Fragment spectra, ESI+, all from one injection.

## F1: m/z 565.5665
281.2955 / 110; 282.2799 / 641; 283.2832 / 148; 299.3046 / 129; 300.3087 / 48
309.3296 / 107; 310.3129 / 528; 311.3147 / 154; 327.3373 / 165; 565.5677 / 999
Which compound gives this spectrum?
[M+H]+ of C36H72N2O2; probably N-[2-(hexadecanoylamino)ethyl]octadecanamide, CCCCCCCCCCCCCCCCCC(=O)NCCNC(=O)CCCCCCCCCCCCCCC or a near isomer. A better scan would help confirm this. Observed at 9.2 min.
Ranked candidates for C36H72N2O2 [M+H]+: N-[2-(hexadecanoylamino)ethyl]octadecanamide, CCCCCCCCCCCCCCCCCC(=O)NCCNC(=O)CCCCCCCCCCCCCCC: 0.74; other: 0.26
Annotated peaks: 281.2955 C18H37N2+; 282.2799 C18H36NO+; 299.3046 C18H39N2O+; 327.3373 C20H43N2O+; 565.5677 C36H73N2O2+ (precursor)

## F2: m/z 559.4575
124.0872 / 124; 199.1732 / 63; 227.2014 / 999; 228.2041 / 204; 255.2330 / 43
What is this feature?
Tentatively CCCCCCCCCCCC(=O)OCCOCCOCCOCCOC(=O)CCCCCCCCCCC or a related isomer (C32H62O7, [M+H]+). Observed at 9.2 min.
Ranked candidates for C32H62O7 [M+H]+: CCCCCCCCCCCC(=O)OCCOCCOCCOCCOC(=O)CCCCCCCCCCC: 0.68; other: 0.32
Annotated peaks: 227.2014 C14H27O2+

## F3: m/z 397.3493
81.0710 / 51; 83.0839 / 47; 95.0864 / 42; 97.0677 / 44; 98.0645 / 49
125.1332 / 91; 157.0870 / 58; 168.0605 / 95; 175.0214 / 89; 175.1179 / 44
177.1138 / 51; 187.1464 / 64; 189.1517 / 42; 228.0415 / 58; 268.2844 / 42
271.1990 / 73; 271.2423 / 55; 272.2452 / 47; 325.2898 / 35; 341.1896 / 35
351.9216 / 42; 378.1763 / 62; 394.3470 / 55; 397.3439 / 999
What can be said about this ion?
Best ion formula, uncertain: C28H45O+. A better scan would help confirm this. Observed at 9.4 min.

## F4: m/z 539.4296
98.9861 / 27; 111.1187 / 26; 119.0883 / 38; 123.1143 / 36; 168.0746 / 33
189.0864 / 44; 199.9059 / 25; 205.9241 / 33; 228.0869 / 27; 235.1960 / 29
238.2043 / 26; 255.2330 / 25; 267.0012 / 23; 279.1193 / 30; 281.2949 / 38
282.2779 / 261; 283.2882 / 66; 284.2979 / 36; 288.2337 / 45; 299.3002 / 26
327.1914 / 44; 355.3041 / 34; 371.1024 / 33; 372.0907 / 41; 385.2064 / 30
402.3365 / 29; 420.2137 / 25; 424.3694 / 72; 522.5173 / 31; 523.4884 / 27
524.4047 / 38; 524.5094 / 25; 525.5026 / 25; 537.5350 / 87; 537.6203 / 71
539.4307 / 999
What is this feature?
Best ion formula, uncertain: C30H60NaO6+. This ion alone may not settle the call. Observed at 9.2 min.

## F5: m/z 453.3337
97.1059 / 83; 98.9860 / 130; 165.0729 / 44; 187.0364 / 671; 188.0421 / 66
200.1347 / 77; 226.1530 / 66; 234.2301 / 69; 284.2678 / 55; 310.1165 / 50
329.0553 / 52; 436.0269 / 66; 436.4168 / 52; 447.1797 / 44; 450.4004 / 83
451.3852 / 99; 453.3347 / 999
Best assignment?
The ion is C30H45O3+. A better scan would help confirm this. Observed at 9.2 min.

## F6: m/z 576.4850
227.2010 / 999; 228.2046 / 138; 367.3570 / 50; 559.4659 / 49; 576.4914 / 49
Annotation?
Best ion formula, uncertain: C32H66NO7+. This ion alone may not settle the call. Observed at 9.2 min.
Annotated peaks: 227.2010 C14H27O2+; 367.3570 C24H47O2+

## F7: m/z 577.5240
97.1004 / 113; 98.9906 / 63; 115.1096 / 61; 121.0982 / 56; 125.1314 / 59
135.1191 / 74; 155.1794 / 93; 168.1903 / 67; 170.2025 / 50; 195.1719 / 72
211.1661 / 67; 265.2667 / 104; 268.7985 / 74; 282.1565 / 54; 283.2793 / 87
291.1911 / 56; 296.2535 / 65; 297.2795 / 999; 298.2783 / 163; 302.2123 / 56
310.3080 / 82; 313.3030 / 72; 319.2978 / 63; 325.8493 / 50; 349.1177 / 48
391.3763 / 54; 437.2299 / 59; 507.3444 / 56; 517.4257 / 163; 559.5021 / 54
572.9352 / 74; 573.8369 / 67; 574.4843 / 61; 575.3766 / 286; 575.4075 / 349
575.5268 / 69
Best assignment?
Low-mass fragments fit 155.1794 C11H23+, 125.1314 C9H17+, 97.1004 C7H13+. No confident formula. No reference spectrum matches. Observed at 9.4 min.

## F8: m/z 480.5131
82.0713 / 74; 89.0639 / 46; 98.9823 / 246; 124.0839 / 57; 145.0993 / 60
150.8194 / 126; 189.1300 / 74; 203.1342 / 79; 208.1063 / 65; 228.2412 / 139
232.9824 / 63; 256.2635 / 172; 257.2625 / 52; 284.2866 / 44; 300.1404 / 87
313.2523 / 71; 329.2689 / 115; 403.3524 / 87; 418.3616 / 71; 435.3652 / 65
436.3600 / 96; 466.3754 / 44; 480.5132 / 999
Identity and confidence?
Best ion formula, uncertain: C32H66NO+. A better scan would help confirm this. Observed at 9.4 min.

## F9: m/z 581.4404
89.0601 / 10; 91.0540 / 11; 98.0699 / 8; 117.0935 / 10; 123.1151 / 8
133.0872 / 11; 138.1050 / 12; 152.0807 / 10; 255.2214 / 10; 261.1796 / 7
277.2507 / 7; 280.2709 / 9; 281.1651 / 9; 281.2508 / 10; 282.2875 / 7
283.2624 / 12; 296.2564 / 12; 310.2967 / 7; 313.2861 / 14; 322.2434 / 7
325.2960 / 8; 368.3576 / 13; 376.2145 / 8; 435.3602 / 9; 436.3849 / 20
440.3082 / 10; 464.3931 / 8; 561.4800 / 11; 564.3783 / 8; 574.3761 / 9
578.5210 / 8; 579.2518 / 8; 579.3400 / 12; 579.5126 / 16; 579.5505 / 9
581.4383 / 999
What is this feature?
Best ion formula, uncertain: C32H62NaO7+. A better scan would help confirm this. Observed at 9.2 min.

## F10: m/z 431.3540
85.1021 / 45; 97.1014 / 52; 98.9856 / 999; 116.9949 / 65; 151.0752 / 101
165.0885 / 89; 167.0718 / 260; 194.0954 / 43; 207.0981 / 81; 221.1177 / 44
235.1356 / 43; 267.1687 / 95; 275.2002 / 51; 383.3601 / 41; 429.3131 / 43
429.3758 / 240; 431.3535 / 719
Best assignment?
The ion is C28H47O3+. A better scan would help confirm this. Much of the strong signal is not assigned to this ion. Observed at 9.2 min.

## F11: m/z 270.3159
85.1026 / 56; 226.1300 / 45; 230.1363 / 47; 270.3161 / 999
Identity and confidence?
The ion is C18H40N+. A better scan would help confirm this. Observed at 9.3 min.

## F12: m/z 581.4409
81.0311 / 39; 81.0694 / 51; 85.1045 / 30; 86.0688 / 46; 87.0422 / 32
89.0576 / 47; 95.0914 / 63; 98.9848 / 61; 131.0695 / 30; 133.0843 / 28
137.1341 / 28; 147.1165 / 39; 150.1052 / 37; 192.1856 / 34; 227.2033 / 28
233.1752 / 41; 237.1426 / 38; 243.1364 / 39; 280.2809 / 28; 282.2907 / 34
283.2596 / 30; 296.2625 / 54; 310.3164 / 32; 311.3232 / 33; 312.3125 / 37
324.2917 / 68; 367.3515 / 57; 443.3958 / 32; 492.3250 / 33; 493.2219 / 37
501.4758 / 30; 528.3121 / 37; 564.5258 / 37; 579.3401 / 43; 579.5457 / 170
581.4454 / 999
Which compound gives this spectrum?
Losses from the precursor: HPO3 to 501.4758. Low-mass fragments fit 147.1165 C11H15+, 81.0694 C6H9+. No confident formula. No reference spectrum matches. Observed at 9.2 min.

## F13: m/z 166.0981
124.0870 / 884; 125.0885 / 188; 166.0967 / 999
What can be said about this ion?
Ion C8H12N3O+, likely [M+H]+ of C8H11N3O; structure open. Observed at 9.3 min.
Ranked candidates for C8H11N3O [M+H]+: N-(2,4-diaminophenyl)acetamide, CC(=O)Nc1ccc(N)cc1N: 0.06; CC(=O)Nc1ccc(C)c(N)n1 (in silico): 0.05; CC(=O)Nc1nc(N)ccc1C (in silico): 0.04; CC(=O)Nc1cc(C)cc(N)n1 (in silico): 0.04; other: 0.81
Annotated peaks: 124.0870 C6H10N3+ (C2H2O lost); 166.0967 C8H12N3O+ (precursor)

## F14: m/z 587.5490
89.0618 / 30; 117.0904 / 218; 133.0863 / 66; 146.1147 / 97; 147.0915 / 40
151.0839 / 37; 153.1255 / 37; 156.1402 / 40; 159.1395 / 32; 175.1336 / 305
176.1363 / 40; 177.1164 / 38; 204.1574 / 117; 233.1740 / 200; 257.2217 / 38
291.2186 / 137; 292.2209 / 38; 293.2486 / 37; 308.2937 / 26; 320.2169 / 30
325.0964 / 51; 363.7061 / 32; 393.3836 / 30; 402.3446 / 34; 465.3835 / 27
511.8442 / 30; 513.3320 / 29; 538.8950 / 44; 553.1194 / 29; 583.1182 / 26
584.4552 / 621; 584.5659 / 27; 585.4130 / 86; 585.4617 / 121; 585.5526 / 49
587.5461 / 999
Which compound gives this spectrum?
Low-mass fragments fit 147.0915 C9H11N2+. No confident formula. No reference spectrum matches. Observed at 9.2 min.

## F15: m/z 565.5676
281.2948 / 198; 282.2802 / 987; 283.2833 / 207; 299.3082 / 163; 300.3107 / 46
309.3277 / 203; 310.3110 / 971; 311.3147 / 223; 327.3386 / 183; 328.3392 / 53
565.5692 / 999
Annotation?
[M+H]+ of C36H72N2O2; probably N-[2-(hexadecanoylamino)ethyl]octadecanamide, CCCCCCCCCCCCCCCCCC(=O)NCCNC(=O)CCCCCCCCCCCCCCC or a near isomer. A better scan would help confirm this. Observed at 9.2 min.
Ranked candidates for C36H72N2O2 [M+H]+: N-[2-(hexadecanoylamino)ethyl]octadecanamide, CCCCCCCCCCCCCCCCCC(=O)NCCNC(=O)CCCCCCCCCCCCCCC: 0.74; other: 0.26
Annotated peaks: 281.2948 C18H37N2+; 282.2802 C18H36NO+; 309.3277 C20H41N2+; 310.3110 C20H40NO+; 565.5692 C36H73N2O2+ (precursor)

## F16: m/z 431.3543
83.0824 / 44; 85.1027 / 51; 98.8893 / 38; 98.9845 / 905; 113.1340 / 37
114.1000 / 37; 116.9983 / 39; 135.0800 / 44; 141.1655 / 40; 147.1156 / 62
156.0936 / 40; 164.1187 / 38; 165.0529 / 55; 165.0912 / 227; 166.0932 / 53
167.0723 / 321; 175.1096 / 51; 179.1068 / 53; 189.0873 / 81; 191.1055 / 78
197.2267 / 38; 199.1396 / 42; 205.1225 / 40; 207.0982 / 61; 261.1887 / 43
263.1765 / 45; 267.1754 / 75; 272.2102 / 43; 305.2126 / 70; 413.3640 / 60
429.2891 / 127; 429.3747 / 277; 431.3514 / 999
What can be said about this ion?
Best ion formula, uncertain: C28H47O3+. A better scan would help confirm this. Much of the strong signal is not assigned to this ion. Observed at 9.3 min.

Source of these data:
Source: Homo sapiens
Acquired on: maXis
Study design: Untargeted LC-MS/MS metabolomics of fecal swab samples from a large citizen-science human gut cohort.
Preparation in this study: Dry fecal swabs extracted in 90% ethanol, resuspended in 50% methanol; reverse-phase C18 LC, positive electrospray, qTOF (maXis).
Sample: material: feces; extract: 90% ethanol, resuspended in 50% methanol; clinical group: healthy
Project: AmericanGut3K dataset
